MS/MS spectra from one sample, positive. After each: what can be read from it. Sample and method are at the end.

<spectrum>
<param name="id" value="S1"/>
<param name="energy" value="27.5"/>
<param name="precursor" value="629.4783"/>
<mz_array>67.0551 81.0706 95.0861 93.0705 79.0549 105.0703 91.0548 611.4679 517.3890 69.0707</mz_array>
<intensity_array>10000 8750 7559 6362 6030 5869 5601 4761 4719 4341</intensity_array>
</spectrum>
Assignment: Losses from the precursor: H2O to 611.4679. By mass alone: 105.0703 C8H9+, 95.0861 C7H11+, 93.0705 C7H9+, 91.0548 C7H7+, 81.0706 C6H9+. Often a marker: 91.0548 (benzyl or tropylium); isomers are possible. No formula scored well. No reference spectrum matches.

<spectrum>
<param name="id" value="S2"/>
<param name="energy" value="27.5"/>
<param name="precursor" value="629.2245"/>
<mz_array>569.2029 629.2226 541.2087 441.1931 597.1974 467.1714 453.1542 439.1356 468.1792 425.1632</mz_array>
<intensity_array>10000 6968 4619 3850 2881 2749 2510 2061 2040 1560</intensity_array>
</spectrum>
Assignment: Best ion formula, uncertain: C33H33N4O9+. Confidence 0.59.
Fragment ions: 629.2226 = C33H33N4O9+ (precursor); 569.2029 = C31H29N4O7+ (C2H4O2 lost); 541.2087 = C30H29N4O6+ (C3H4O3 lost); 425.1632 = C27H23NO4+•

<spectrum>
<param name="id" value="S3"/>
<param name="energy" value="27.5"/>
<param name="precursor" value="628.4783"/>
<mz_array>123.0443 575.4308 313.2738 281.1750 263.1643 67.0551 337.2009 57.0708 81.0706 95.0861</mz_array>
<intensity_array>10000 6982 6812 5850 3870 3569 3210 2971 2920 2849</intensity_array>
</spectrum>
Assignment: Ion C35H66NO8+, likely [M+NH4]+ of C35H62O8; structure open. Confidence 0.75.
Fragment ions: 575.4308 = C35H59O6+ (2 H2O + NH3 lost); 337.2009 = C19H29O5+; 313.2738 = C19H37O3+; 281.1750 = C16H25O4+; 263.1643 = C16H23O3+; 123.0443 = C7H7O2+; 95.0861 = C7H11+; 81.0706 = C6H9+; 67.0551 = C5H7+; 57.0708 = C4H9+
Candidates for C35H62O8 [M+NH4]+, with the chance of each: CCCCCCCCCCC(O)C1CCC(C(O)CCC(O)C2CCC(CCCCCC(O)CC3=CC(C)OC3=O)O2)O1 0.31; annoglaxin, CCCCCCCCCCC(O)CC(O)C1CCC(C(O)CCC(=O)CCCC(O)CCCCCC2=CC(C)OC2=O)O1 0.05; CCCCCCCCCCC(O)C1CCC(C2CCC(C(O)CCCCCCCC(O)C(O)CC3=CC(C)OC3=O)O2)O1 0.04; CCCCCCCCCCC(O)C1CCC(C(O)CCC(O)C2CCC(CCCCCC3CC(CC(C)=O)C(=O)O3)O2)O1 0.03; something else 0.57

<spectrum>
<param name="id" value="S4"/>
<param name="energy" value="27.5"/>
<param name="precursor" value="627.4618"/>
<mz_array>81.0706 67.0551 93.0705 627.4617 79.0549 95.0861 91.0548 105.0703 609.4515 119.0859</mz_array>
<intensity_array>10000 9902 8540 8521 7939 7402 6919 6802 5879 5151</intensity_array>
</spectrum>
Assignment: Best ion formula, uncertain: C39H63O6+.
Fragment ions: 627.4617 = C39H63O6+ (precursor); 609.4515 = C39H61O5+ (H2O lost); 119.0859 = C9H11+; 105.0703 = C8H9+; 95.0861 = C7H11+; 93.0705 = C7H9+; 91.0548 = C7H7+; 81.0706 = C6H9+; 79.0549 = C6H7+; 67.0551 = C5H7+

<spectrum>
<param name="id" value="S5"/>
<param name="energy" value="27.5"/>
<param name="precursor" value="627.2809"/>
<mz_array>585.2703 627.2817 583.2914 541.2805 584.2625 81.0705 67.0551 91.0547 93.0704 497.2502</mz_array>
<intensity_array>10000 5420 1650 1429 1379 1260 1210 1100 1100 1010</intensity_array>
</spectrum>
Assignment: Losses from the precursor: CO2 to 583.2914, C3H2O3 to 541.2805. By mass alone: 93.0704 C7H9+, 91.0547 C7H7+, 81.0705 C6H9+. No formula scored well. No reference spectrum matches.

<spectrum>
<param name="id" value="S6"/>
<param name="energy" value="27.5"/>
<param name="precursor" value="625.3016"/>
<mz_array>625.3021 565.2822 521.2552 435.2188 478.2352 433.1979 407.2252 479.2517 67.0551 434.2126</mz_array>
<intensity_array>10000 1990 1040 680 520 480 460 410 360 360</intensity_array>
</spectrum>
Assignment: Losses from the precursor: C2H4O2 to 565.2822. No formula scored well. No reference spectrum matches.

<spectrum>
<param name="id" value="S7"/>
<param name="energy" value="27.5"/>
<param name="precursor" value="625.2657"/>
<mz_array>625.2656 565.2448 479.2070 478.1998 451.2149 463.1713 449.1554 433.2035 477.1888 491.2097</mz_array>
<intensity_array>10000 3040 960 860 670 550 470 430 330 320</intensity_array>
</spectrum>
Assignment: Best ion formula, uncertain: C35H37N4O7+. Confidence 0.76.
Fragment ions: 625.2656 = C35H37N4O7+ (precursor); 565.2448 = C33H33N4O5+ (C2H4O2 lost); 491.2097 = C30H27N4O3+ (C5H10O4 lost); 479.2070 = C28H31O7+ (C7H6N4 lost); 451.2149 = C28H27N4O2+ (C7H10O5 lost); 449.1554 = C33H21O2+ (C2H16N4O5 lost); 433.2035 = C28H25N4O+ (C7H12O6 lost)

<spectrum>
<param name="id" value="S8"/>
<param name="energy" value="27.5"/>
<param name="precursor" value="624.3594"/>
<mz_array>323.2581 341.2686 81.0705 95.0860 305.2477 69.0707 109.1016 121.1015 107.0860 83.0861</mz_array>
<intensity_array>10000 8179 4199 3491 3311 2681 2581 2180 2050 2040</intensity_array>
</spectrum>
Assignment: Ranked ion formulas (unconfirmed): C29H54NO13+ (91% of fragment height). Top candidate: [M+NH4]+ of C29H50O13. Under C29H54NO13+: assigned ions: 341.2686 C20H37O4+, 323.2581 C20H35O3+, 305.2477 C20H33O2+, 121.1015 C9H13+, 109.1016 C8H13+, 107.0860 C8H11+, 95.0860 C7H11+, 83.0861 C6H11+, 81.0705 C6H9+, 69.0707 C5H9+. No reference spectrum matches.

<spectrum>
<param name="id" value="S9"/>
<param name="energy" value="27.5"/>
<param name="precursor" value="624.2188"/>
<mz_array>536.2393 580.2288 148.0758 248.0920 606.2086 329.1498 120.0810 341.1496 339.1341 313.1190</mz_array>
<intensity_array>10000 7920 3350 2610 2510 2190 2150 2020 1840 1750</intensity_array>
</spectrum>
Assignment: Losses from the precursor: H2O to 606.2086. Ranked ion formulas (unconfirmed): C31H34N3O11+ (96% of fragment height). Top candidate: [M+H]+ of C31H33N3O11. Under C31H34N3O11+: fragment formulas: 606.2086 C31H32N3O10+, 580.2288 C30H34N3O9+, 536.2393 C29H34N3O7+, 341.1496 C19H21N2O4+, 339.1341 C19H19N2O4+, 329.1498 C18H21N2O4+, 313.1190 C17H17N2O4+, 248.0920 C13H14NO4+, 148.0758 C9H10NO+, 120.0810 C8H10N+. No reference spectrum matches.

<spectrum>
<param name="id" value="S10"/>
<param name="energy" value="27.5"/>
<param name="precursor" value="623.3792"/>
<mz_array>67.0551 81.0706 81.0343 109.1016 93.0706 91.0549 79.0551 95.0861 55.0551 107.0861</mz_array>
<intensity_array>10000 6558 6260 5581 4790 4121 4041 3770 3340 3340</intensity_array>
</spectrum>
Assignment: Best ion formula, uncertain: C34H55O10+. Confidence 0.56.
Fragment ions: 109.1016 = C8H13+; 107.0861 = C8H11+; 95.0861 = C7H11+; 93.0706 = C7H9+; 91.0549 = C7H7+; 81.0706 = C6H9+; 81.0343 = C5H5O+; 79.0551 = C6H7+; 67.0551 = C5H7+; 55.0551 = C4H7+

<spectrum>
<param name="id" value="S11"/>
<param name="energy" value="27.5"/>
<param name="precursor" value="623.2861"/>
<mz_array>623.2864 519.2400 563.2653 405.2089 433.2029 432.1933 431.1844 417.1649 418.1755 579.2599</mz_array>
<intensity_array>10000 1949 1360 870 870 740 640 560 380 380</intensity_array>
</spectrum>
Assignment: Best ion formula, uncertain: C36H39N4O6+. Confidence 0.51.
Fragment ions: 623.2864 = C36H39N4O6+ (precursor); 563.2653 = C34H35N4O4+ (C2H4O2 lost); 519.2400 = C32H31N4O3+ (C4H8O3 lost); 432.1933 = C25H26N3O4+ (C11H13NO2 lost); 431.1844 = C25H25N3O4+•; 417.1649 = C33H21+; 405.2089 = C27H25N4+

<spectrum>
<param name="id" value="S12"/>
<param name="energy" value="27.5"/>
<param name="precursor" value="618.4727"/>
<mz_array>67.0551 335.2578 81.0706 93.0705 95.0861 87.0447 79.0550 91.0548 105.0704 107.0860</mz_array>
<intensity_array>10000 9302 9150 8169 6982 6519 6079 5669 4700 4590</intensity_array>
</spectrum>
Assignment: Best ion formula, uncertain: C37H64NO6+.
Fragment ions: 107.0860 = C8H11+; 105.0704 = C8H9+; 95.0861 = C7H11+; 93.0705 = C7H9+; 91.0548 = C7H7+; 87.0447 = C4H7O2+; 81.0706 = C6H9+; 79.0550 = C6H7+; 67.0551 = C5H7+

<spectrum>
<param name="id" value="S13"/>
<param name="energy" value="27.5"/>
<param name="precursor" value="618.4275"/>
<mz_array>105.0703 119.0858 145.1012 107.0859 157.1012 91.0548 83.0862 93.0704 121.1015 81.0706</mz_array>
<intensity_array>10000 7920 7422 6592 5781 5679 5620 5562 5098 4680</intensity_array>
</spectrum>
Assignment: By mass alone: 157.1012 C12H13+, 145.1012 C11H13+, 121.1015 C9H13+, 119.0858 C9H11+, 107.0859 C8H11+, 105.0703 C8H9+, 93.0704 C7H9+, 91.0548 C7H7+, 83.0862 C6H11+. Often a marker: 91.0548 (benzyl or tropylium); isomers are possible. No formula scored well. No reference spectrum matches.

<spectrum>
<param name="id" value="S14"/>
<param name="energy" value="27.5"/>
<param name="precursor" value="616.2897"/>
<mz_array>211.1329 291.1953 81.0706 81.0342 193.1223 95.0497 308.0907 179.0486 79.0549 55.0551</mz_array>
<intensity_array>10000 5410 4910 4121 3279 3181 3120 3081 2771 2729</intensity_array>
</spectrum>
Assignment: By mass alone: 95.0497 C6H7O+, 81.0706 C6H9+, 79.0549 C6H7+. No formula scored well. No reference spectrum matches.

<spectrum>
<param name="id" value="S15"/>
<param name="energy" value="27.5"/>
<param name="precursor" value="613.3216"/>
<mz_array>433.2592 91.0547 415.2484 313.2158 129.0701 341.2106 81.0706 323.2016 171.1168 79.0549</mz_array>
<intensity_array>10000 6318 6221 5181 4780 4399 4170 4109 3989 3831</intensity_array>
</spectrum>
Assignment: Losses from the precursor: C6H12O6 to 433.2592. By mass alone: 171.1168 C13H15+, 129.0701 C10H9+, 91.0547 C7H7+. Often a marker: 91.0547 (benzyl or tropylium); isomers are possible. No formula scored well. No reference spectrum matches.

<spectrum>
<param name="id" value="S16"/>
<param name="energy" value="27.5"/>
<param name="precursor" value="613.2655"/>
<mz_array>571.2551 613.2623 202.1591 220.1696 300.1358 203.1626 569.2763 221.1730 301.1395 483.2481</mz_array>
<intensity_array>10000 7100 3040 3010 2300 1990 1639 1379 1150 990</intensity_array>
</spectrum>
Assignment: Losses from the precursor: C2H2O to 571.2551, CO2 to 569.2763. No formula scored well. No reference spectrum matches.

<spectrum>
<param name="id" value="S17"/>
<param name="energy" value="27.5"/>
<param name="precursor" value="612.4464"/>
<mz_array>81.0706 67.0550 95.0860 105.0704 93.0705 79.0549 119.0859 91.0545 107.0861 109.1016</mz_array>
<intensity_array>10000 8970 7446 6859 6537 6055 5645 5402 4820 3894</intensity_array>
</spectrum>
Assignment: Ion C34H62NO8+, likely [M+NH4]+ of C34H58O8; structure open. Confidence 0.75.
Fragment ions: 119.0859 = C9H11+; 109.1016 = C8H13+; 107.0861 = C8H11+; 105.0704 = C8H9+; 95.0860 = C7H11+; 93.0705 = C7H9+; 91.0545 = C7H7+; 81.0706 = C6H9+; 79.0549 = C6H7+; 67.0550 = C5H7+

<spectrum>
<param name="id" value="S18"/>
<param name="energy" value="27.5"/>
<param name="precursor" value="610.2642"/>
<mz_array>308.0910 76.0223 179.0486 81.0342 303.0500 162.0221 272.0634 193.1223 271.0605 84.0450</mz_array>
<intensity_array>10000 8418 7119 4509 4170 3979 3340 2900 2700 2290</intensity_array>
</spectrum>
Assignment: By mass alone: 84.0450 C4H6NO+. Often a marker: 84.0450 (glutamate or glutamine fragment); isomers are possible. No formula scored well. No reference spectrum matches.

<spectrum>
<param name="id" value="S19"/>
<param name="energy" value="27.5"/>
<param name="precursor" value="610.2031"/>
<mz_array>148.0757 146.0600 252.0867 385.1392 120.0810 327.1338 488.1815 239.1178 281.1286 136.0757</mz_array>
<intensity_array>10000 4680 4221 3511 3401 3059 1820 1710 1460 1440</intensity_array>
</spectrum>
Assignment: By mass alone: 148.0757 C9H10NO+, 146.0600 C9H8NO+, 136.0757 C8H10NO+, 120.0810 C8H10N+. Often a marker: 120.0810 (phenylalanine immonium); isomers are possible. Ranked ion formulas (unconfirmed): C26H38NNaO12P+ (100% of fragment height). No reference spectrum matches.

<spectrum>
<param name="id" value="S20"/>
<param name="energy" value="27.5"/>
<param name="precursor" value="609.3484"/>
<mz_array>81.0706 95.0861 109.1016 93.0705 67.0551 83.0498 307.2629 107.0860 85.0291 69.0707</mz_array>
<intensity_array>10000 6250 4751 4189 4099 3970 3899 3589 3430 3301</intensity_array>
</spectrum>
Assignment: Best ion formula, uncertain: C29H53O13+. Confidence 0.81.
Fragment ions: 307.2629 = C20H35O2+; 109.1016 = C8H13+; 107.0860 = C8H11+; 95.0861 = C7H11+; 93.0705 = C7H9+; 85.0291 = C4H5O2+; 83.0498 = C5H7O+; 81.0706 = C6H9+; 69.0707 = C5H9+; 67.0551 = C5H7+

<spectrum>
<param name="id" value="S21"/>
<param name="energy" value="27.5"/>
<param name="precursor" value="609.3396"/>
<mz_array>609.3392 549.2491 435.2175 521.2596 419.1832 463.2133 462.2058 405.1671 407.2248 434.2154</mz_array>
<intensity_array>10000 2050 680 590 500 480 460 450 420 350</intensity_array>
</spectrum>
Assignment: No formula scored well. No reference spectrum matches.

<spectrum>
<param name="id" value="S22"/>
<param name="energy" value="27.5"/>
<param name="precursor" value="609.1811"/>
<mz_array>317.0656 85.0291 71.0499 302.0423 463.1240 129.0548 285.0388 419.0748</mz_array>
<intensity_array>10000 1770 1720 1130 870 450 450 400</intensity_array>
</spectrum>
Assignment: Tentatively Calendoflaside, COc1cc(-c2oc3cc(O)cc(O)c3c(=O)c2OC2OC(C)C(O)C(O)C2OC2OC(C)C(O)C(O)C2O)ccc1O or a related isomer (C28H32O15, [M+H]+). Likely class: Flavonoids. Confidence 0.52.
Fragment ions: 463.1240 = C22H23O11+ (C6H10O4 lost); 317.0656 = C16H13O7+; 302.0423 = C15H10O7+•; 129.0548 = C6H9O3+; 85.0291 = C4H5O2+; 71.0499 = C4H7O+

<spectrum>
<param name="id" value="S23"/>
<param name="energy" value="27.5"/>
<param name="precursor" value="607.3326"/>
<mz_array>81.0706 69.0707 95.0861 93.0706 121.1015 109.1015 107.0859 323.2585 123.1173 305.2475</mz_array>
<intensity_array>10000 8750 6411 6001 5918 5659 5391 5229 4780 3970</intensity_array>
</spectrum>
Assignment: Best ion formula, uncertain: C29H51O13+. Confidence 0.59.
Fragment ions: 323.2585 = C20H35O3+; 305.2475 = C20H33O2+; 123.1173 = C9H15+; 121.1015 = C9H13+; 109.1015 = C8H13+; 107.0859 = C8H11+; 95.0861 = C7H11+; 93.0706 = C7H9+; 81.0706 = C6H9+; 69.0707 = C5H9+

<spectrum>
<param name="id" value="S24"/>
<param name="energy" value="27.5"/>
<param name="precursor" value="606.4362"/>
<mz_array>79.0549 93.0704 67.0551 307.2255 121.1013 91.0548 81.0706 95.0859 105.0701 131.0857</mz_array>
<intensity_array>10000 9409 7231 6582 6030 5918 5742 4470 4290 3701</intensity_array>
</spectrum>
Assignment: Best ion formula, uncertain: C35H60NO7+. Confidence 0.73.
Fragment ions: 131.0857 = C10H11+; 121.1013 = C9H13+; 105.0701 = C8H9+; 95.0859 = C7H11+; 93.0704 = C7H9+; 91.0548 = C7H7+; 81.0706 = C6H9+; 79.0549 = C6H7+; 67.0551 = C5H7+

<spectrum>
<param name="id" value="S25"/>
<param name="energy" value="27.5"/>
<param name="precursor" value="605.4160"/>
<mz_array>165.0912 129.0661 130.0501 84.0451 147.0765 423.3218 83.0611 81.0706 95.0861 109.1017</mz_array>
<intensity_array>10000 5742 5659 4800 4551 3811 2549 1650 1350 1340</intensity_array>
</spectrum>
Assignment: Ion C34H57N2O7+, likely [M+H]+ of C34H56N2O7; structure open. Confidence 0.70.
Fragment ions: 423.3218 = C24H43N2O4+ (C10H14O3 lost); 165.0912 = C10H13O2+; 147.0765 = C5H11N2O3+; 130.0501 = C5H8NO3+; 129.0661 = C5H9N2O2+; 109.1017 = C8H13+; 95.0861 = C7H11+; 84.0451 = C4H6NO+; 83.0611 = C4H7N2+; 81.0706 = C6H9+

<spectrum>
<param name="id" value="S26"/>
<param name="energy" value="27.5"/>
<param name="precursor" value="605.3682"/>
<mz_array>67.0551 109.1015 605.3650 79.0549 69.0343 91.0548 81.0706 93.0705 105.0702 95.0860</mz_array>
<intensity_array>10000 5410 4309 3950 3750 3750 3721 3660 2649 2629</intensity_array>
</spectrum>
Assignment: By mass alone: 109.1015 C8H13+, 105.0702 C8H9+, 95.0860 C7H11+, 93.0705 C7H9+, 91.0548 C7H7+. Often a marker: 91.0548 (benzyl or tropylium); isomers are possible. No formula scored well. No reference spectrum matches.

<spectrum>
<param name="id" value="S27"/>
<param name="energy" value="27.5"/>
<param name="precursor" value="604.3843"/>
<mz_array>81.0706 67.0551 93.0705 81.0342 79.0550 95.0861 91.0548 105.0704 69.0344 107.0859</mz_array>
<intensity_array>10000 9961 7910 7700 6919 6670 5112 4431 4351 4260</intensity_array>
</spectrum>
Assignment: Best ion formula, uncertain: C34H54NO8+. Confidence 0.75.
Fragment ions: 107.0859 = C8H11+; 105.0704 = C8H9+; 95.0861 = C7H11+; 93.0705 = C7H9+; 91.0548 = C7H7+; 81.0706 = C6H9+; 81.0342 = C5H5O+; 79.0550 = C6H7+; 69.0344 = C4H5O+; 67.0551 = C5H7+

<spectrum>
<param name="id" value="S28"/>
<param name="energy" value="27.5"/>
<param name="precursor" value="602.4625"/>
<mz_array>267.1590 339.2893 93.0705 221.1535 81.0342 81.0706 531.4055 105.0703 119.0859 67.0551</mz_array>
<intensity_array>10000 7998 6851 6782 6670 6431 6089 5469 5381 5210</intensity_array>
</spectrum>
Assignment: Ion C33H64NO8+, likely [M+NH4]+ of C33H60O8; structure open. Confidence 0.77.
Fragment ions: 531.4055 = C33H55O5+ (H9NO3 lost); 339.2893 = C21H39O3+; 267.1590 = C15H23O4+; 221.1535 = C14H21O2+; 119.0859 = C9H11+; 105.0703 = C8H9+; 93.0705 = C7H9+; 81.0706 = C6H9+; 81.0342 = C5H5O+; 67.0551 = C5H7+

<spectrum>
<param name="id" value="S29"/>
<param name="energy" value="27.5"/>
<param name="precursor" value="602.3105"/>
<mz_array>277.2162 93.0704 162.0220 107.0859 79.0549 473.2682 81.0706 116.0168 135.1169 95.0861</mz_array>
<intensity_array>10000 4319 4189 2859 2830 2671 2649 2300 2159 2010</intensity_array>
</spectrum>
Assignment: Ion C28H48N3O9S+, likely [M+H]+ of C28H47N3O9S; structure open. Likely class: Carboxylic acids and derivatives. Confidence 0.80.
Fragment ions: 473.2682 = C23H41N2O6S+ (C5H7NO3 lost); 277.2162 = C18H29O2+; 162.0220 = C5H8NO3S+; 135.1169 = C10H15+; 116.0168 = C4H6NOS+; 107.0859 = C8H11+; 95.0861 = C7H11+; 93.0704 = C7H9+; 81.0706 = C6H9+; 79.0549 = C6H7+

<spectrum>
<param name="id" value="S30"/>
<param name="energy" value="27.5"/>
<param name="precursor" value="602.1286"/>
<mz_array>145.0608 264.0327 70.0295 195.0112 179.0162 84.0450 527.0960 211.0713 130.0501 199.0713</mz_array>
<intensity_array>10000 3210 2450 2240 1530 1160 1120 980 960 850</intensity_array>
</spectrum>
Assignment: By mass alone: 145.0608 C5H9N2O3+, 130.0501 C5H8NO3+, 84.0450 C4H6NO+. No formula scored well. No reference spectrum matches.

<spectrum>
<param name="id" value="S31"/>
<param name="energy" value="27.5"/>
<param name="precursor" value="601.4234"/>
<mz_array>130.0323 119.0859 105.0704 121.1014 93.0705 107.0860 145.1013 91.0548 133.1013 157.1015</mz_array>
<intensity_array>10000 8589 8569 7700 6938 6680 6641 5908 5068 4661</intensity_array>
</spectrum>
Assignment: The ion is C40H57O4+. Confidence 1.00.
Fragment ions: 157.1015 = C12H13+; 145.1013 = C11H13+; 133.1013 = C10H13+; 121.1014 = C9H13+; 119.0859 = C9H11+; 107.0860 = C8H11+; 105.0704 = C8H9+; 93.0705 = C7H9+; 91.0548 = C7H7+

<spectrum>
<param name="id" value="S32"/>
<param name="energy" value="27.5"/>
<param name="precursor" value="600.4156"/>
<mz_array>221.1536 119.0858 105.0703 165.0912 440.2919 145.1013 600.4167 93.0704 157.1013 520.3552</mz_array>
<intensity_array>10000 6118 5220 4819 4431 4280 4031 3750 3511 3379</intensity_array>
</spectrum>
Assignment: By mass alone: 157.1013 C12H13+, 145.1013 C11H13+, 119.0858 C9H11+, 105.0703 C8H9+, 93.0704 C7H9+. No formula scored well. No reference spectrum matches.

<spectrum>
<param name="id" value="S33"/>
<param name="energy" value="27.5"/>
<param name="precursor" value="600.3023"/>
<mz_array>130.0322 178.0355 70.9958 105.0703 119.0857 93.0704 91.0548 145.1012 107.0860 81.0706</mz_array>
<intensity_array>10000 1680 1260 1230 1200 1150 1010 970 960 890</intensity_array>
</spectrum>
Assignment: By mass alone: 145.1012 C11H13+, 119.0857 C9H11+, 107.0860 C8H11+, 105.0703 C8H9+, 93.0704 C7H9+, 91.0548 C7H7+, 81.0706 C6H9+. No formula scored well. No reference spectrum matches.

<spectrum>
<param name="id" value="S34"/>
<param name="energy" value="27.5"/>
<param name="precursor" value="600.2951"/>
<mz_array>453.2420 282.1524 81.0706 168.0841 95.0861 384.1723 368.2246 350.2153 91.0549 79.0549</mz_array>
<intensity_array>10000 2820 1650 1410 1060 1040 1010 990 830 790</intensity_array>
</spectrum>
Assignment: By mass alone: 95.0861 C7H11+, 91.0549 C7H7+. Ranked ion formulas (unconfirmed): C28H46N3O9S+ (78% of fragment height). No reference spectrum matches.

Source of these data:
Study organism: Raphanus sativus
Mass spectrometer: Q Exactive
Project: Reference metabolome of Raphanus sativus, several tissues, redundant spectra removed
